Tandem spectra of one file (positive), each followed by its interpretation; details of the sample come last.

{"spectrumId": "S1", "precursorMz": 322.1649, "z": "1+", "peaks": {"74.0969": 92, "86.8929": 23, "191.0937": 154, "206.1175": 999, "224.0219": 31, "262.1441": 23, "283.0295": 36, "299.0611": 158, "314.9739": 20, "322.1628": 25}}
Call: Candidate ion formulas, none certain: C17H24NO5+, score 0.67. If C17H24NO5+: main product ions: 206.1175 C12H16NO2+, 74.0969 C4H12N+. RT = 3.0 min

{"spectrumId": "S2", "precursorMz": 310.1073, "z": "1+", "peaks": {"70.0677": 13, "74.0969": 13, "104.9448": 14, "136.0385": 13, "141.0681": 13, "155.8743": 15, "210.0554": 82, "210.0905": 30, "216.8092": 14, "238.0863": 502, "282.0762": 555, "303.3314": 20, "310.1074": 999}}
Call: Best ion formula, uncertain: C18H16NO4+. RT = 3.1 min.
Fragment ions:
210.0554: C13H8NO2+
238.0863: C15H12NO2+ (loss of C3H4O2)
282.0762: C16H12NO4+ (loss of C2H4)
310.1074: C18H16NO4+ (precursor)

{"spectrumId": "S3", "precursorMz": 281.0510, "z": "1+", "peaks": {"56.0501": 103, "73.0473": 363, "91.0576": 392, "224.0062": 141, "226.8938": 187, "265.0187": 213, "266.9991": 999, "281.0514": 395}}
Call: Reads as siloxane background ion. RT = 3.1 min

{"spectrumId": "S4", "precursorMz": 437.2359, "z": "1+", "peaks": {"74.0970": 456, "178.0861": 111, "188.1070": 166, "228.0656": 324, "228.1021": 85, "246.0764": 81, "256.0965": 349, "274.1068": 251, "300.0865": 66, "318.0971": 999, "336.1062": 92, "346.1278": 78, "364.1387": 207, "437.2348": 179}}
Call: Best ion formula, uncertain: C18H38NaO10+. This ion alone may not settle the call. Some main peaks are unassigned, so the spectrum may be mixed. RT = 3.1 min

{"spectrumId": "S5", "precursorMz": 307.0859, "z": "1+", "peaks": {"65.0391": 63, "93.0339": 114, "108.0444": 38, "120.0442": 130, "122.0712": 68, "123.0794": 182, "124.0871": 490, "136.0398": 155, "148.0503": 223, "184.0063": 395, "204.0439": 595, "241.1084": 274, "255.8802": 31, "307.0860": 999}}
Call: [M+H]+ of C13H14N4O3S, probably Cc1cc(C)nc(NS(=O)(=O)c2ccc(NC=O)cc2)n1. Likely class: Benzene and substituted derivatives. RT = 3.1 min.
Candidates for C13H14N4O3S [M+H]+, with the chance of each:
Cc1cc(C)nc(NS(=O)(=O)c2ccc(NC=O)cc2)n1 73%
not listed 27%
Fragment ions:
65.0391: C5H5+
93.0339: C6H5O+
108.0444: C6H6NO+
120.0442: C7H6NO+
122.0712: C6H8N3+
123.0794: C6H9N3+•
124.0871: C6H10N3+
136.0398: C7H6NO2+
148.0503: C7H6N3O+
184.0063: C7H6NO3S+
204.0439: C6H10N3O3S+
241.1084: C13H13N4O+ (loss of H2O2S)
307.0860: C13H15N4O3S+ (precursor)

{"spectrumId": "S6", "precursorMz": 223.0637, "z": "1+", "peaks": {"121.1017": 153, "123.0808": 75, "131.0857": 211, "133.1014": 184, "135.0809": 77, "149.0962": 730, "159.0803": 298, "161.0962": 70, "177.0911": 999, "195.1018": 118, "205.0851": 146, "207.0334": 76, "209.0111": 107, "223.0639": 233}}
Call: No annotation. RT = 3.1 min

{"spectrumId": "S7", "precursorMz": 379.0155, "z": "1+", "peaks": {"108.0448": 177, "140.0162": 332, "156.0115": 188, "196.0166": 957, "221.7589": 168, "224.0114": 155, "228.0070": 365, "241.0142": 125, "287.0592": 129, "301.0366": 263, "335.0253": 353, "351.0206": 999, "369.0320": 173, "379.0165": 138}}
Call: Neutral losses: CO to 351.0206. Candidate ion formulas, none certain: C16H12ClN2O5S+, score 0.09. RT = 3.2 min

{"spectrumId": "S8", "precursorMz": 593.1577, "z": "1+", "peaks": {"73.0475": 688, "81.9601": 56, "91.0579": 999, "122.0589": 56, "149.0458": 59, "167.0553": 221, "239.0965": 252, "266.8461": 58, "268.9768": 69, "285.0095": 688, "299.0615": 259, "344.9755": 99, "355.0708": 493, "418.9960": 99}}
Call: Reads as siloxane background ion. RT = 3.2 min

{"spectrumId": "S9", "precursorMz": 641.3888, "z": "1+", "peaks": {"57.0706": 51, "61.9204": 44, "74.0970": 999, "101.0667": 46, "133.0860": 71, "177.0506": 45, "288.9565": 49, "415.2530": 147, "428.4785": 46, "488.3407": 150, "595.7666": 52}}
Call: Unknown. RT = 3.2 min

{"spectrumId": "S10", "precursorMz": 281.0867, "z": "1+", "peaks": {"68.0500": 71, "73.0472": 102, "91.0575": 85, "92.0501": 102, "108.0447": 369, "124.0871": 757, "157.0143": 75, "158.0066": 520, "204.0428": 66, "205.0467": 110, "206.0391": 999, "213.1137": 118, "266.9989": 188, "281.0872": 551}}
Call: Unknown. RT = 3.3 min

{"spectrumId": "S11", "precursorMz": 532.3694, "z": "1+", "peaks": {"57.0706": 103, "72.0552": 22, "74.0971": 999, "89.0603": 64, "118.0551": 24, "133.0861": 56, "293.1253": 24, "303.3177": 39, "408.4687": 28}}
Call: No annotation. RT = 3.3 min

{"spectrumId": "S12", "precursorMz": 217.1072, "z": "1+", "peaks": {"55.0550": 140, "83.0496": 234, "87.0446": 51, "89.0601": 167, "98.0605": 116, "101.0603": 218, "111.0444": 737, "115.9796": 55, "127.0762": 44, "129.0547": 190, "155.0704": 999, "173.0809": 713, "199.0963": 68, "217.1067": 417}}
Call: [M+H]+ of C10H16O5; best candidate, uncertain: Lactone G (AA-DEG), O=C1CCCCC(=O)OCCOCCO1. RT = 3.4 min.
Candidates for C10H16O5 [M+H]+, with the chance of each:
Lactone G (AA-DEG), O=C1CCCCC(=O)OCCOCCO1 52%
not listed 48%
Fragment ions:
55.0550: C4H7+
83.0496: C5H7O+
87.0446: C4H7O2+
89.0601: C4H9O2+
101.0603: C5H9O2+
111.0444: C6H7O2+
127.0762: C7H11O2+ (loss of C3H6O3)
129.0547: C6H9O3+ (loss of C4H8O2)
155.0704: C8H11O3+ (loss of C2H6O2)
173.0809: C8H13O4+ (loss of C2H4O)
199.0963: C10H15O4+ (loss of H2O)
217.1067: C10H17O5+ (precursor)

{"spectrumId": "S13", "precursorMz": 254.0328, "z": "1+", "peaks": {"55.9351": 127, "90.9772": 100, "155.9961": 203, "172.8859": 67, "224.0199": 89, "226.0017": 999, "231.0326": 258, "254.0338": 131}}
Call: Neutral losses: C2H4 to 226.0017. Candidate ion formulas, none certain: C7H12NO7S+, score 0.25. RT = 3.4 min

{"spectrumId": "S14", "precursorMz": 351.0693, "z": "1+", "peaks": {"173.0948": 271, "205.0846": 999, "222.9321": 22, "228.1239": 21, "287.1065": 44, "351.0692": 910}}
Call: Candidate ion formulas, none certain: C14H16NaO9+, score 0.30. RT = 3.4 min

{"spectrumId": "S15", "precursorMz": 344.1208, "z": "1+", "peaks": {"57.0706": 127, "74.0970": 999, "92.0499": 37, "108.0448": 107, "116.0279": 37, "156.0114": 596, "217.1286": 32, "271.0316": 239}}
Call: Unknown. RT = 3.5 min

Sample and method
Acquired on: Q Exactive
Study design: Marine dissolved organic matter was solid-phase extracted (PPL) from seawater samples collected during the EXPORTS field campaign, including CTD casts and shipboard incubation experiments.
Sample: method: LC-MS/MS positive mode, Q Exactive; run type: pooled QC
Dataset: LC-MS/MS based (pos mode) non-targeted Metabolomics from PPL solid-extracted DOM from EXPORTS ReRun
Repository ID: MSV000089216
